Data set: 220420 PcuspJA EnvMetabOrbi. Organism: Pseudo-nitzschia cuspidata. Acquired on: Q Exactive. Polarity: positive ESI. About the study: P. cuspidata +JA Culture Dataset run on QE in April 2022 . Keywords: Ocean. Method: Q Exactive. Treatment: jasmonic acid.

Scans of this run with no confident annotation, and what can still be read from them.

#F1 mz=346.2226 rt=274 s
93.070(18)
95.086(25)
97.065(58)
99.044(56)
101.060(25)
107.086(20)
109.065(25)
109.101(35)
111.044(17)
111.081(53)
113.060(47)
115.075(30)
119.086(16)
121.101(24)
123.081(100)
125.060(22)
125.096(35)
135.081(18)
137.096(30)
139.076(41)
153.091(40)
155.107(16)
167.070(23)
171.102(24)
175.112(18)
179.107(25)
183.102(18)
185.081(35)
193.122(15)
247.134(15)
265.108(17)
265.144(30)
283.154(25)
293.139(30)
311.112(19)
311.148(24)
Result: Peaks explained: 153.091 C9H13O2+, 139.076 C8H11O2+, 113.060 C6H9O2+, 111.081 C7H11O+, 99.044 C5H7O2+, 97.065 C6H9O+. C17H32NO6+; most likely C17H28O6 as [M+NH4]+. No structure assigned. (p = 0.81)

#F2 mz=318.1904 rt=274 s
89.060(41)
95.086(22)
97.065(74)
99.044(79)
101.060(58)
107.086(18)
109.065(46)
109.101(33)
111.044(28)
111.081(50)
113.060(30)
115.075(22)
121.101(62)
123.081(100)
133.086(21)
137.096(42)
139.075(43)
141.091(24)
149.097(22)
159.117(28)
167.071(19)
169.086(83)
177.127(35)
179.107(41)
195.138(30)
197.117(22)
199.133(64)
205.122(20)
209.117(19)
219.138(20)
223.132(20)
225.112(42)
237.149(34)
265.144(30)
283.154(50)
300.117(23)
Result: Losses from the precursor: H2O + NH3 to 283.154. Tentative composition C15H28NO6+. Another ion of the same compound would help confirm this. (p = 0.66)

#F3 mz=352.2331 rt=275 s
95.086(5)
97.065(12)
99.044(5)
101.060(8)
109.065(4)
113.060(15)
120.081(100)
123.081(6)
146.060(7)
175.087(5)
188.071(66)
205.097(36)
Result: Fragment formulas: 113.060 C6H9O2+, 101.060 C5H9O2+, 97.065 C6H9O+. Tentative composition C16H34NO7+. (p = 0.51)

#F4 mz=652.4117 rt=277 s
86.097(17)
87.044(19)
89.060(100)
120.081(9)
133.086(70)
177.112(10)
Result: Assigned ions: 177.112 C8H17O4+, 89.060 C4H9O2+, 87.044 C4H7O2+. Tentative composition C28H62NO15+. Class: Organooxygen compounds. (p = 0.90)

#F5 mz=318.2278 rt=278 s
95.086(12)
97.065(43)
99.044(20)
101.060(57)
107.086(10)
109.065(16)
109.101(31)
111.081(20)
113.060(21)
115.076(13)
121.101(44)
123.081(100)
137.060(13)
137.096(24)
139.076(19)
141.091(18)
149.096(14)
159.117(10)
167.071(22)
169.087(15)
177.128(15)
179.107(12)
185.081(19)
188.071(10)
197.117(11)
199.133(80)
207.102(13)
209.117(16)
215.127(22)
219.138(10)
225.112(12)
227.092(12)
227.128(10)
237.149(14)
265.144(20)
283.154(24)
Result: Tentative composition C16H32NO5+. (p = 0.61)

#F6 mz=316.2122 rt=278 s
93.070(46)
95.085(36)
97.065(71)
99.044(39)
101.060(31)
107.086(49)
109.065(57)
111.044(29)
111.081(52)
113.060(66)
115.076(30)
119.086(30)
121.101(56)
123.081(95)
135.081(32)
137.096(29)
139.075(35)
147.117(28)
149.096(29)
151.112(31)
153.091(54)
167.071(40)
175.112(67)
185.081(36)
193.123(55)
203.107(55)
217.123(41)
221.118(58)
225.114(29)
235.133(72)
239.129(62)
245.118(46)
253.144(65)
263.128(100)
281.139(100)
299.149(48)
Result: Fragments with one fitting formula: 113.060 C6H9O2+, 109.065 C7H9O+, 97.065 C6H9O+. No formula scored well. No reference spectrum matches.

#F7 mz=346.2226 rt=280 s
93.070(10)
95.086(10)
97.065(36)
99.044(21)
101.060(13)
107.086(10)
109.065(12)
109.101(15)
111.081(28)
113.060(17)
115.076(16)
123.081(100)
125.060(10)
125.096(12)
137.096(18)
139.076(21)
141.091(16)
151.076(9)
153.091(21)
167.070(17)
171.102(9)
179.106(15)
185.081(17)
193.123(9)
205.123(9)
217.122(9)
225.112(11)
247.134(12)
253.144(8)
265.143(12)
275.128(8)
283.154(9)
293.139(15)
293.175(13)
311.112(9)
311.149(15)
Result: C17H32NO6+; most likely C17H28O6 as [M+NH4]+. No structure assigned. (p = 0.86)

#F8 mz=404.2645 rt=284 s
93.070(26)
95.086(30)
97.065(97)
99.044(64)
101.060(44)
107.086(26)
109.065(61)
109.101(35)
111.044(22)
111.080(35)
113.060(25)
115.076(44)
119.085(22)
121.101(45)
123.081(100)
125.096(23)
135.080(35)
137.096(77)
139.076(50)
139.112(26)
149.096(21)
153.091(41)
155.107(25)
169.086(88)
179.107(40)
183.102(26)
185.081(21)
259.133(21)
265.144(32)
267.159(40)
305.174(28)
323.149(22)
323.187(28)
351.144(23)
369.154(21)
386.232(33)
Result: Fragments: 169.086 C9H13O3+, 109.065 C7H9O+, 99.044 C5H7O2+, 97.065 C6H9O+. C20H38NO7+; most likely C20H34O7 as [M+NH4]+. No structure assigned. (p = 0.77)

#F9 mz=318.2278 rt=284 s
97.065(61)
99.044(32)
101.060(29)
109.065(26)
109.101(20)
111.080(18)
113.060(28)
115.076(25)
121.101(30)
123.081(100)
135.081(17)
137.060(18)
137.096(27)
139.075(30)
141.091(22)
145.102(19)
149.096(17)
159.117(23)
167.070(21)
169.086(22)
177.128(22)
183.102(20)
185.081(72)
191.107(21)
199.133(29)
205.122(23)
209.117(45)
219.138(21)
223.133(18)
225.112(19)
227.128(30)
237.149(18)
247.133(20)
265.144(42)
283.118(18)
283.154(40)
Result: Tentative composition C16H32NO5+. The call may need more than this one scan. (p = 0.76)

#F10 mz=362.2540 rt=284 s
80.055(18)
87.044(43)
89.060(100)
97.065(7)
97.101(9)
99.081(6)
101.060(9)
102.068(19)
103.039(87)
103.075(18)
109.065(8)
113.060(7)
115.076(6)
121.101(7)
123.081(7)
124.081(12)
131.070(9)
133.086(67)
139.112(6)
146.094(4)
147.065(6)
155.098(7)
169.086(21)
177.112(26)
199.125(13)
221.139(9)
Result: Tentative composition C18H36NO6+. (p = 0.87)

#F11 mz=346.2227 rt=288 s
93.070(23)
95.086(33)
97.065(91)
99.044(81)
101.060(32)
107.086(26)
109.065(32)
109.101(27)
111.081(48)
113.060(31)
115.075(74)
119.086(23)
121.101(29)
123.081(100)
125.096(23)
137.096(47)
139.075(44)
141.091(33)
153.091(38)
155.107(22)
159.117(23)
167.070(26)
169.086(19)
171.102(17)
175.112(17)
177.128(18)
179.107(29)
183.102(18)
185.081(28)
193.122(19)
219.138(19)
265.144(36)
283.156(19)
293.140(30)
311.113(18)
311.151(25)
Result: Fragments: 99.044 C5H7O2+, 97.065 C6H9O+. Tentative composition C17H32NO6+. (p = 0.60)

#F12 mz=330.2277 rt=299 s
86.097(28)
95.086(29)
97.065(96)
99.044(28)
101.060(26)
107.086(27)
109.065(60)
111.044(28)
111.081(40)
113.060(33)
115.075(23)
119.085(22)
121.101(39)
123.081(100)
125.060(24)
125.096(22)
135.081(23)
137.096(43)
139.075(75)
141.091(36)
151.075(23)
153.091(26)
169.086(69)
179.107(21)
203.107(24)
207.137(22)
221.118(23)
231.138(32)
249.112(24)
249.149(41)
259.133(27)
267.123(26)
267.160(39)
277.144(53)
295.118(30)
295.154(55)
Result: Tentative composition C17H32NO5+. (p = 0.83)

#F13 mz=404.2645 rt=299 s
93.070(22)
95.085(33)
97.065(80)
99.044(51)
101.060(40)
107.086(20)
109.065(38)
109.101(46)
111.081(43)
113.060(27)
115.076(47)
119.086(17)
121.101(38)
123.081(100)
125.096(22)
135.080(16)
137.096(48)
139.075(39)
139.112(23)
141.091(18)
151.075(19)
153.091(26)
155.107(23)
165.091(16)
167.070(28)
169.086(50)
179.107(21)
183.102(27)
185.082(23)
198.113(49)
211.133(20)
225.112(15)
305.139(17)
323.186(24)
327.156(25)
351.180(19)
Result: Tentative composition C20H38NO7+. (p = 0.80)

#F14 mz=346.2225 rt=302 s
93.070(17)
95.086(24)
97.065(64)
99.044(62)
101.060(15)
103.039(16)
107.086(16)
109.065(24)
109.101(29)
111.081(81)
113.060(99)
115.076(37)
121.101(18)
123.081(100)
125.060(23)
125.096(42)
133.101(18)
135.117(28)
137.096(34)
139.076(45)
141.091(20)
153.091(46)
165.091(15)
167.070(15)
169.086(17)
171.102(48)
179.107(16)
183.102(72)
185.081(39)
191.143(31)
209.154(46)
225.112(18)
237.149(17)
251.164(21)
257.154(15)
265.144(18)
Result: C17H32NO6+; most likely C17H28O6 as [M+NH4]+. No structure assigned. This scan alone may not settle the call. (p = 0.80)

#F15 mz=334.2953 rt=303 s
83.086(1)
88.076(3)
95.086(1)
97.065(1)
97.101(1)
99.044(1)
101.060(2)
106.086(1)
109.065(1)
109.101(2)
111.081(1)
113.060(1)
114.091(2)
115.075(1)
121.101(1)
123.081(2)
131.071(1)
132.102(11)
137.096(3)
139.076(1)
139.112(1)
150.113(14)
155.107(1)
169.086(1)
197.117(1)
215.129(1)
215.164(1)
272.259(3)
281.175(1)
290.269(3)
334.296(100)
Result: Assigned ions: 150.113 C6H16NO3+, 132.102 C6H14NO2+. C18H40NO4+; most likely C18H40NO4 as [M]+. No structure assigned. (p = 0.86)

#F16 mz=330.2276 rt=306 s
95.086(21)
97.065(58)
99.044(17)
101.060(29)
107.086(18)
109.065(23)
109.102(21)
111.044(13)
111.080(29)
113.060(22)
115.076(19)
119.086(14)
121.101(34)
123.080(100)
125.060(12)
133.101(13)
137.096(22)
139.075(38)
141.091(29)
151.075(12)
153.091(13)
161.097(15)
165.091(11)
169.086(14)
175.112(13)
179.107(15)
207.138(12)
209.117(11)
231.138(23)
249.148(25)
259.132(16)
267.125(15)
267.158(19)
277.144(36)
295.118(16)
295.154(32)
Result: C17H32NO5+; most likely C17H28O5 as [M+NH4]+. No structure assigned. (p = 0.82)
